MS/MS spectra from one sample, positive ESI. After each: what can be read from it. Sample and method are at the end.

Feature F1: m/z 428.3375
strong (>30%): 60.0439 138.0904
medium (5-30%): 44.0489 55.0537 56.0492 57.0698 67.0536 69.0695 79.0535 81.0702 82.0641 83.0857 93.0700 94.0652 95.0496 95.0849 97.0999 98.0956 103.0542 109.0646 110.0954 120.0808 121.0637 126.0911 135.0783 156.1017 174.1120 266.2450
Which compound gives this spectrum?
Tentative composition C24H46NO5+. Estimated probability 0.59. Retention time: 2.9 min.
Annotated peaks: 44.0489 = C2H6N+; 55.0537 = C4H7+; 56.0492 = C3H6N+; 57.0698 = C4H9+; 60.0439 = C2H6NO+; 67.0536 = C5H7+; 69.0695 = C5H9+; 79.0535 = C6H7+; 81.0702 = C6H9+; 82.0641 = C5H8N+; 83.0857 = C6H11+; 93.0700 = C7H9+; 94.0652 = C6H8N+; 95.0496 = C6H7O+; 95.0849 = C7H11+; 97.0999 = C7H13+; 98.0956 = C6H12N+; 103.0542 = C8H7+; 109.0646 = C7H9O+; 110.0954 = C7H12N+; 120.0808 = C8H10N+; 121.0637 = C8H9O+; 126.0911 = C7H12NO+; 138.0904 = C8H12NO+; 156.1017 = C8H14NO2+; 174.1120 = C8H16NO3+

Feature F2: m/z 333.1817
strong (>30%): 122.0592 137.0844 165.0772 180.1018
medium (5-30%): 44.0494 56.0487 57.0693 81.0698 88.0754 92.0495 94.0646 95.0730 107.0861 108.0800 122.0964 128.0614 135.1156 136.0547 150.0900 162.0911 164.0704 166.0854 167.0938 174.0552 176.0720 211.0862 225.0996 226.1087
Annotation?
Low-mass fragments fit 122.0964 C8H12N+, 108.0800 C7H10N+, 107.0861 C8H11+, 94.0646 C6H8N+, 92.0495 C6H6N+, 88.0754 C4H10NO+, 81.0698 C6H9+, 57.0693 C4H9+, 56.0487 C3H6N+, 44.0494 C2H6N+. Ranked ion formulas (unconfirmed): C18H25N2O4+ (score 0.29, explains 96%). Retention time: 1.9 min.

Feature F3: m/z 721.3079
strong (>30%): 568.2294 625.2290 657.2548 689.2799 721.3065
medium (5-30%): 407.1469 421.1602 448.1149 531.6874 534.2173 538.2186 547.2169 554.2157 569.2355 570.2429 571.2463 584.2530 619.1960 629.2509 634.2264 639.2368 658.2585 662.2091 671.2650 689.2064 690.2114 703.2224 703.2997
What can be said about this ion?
Neutral losses: H2O to 703.2997, CH4O to 689.2799. Ranked ion formulas (unconfirmed): C37H45N4O11+ (score 0.08, explains 84%). Retention time: 2.1 min.

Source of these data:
Organism: Thapsia garganica
Preparation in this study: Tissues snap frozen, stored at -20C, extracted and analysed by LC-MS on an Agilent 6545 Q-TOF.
Data set: Thapsia Chemical Defense
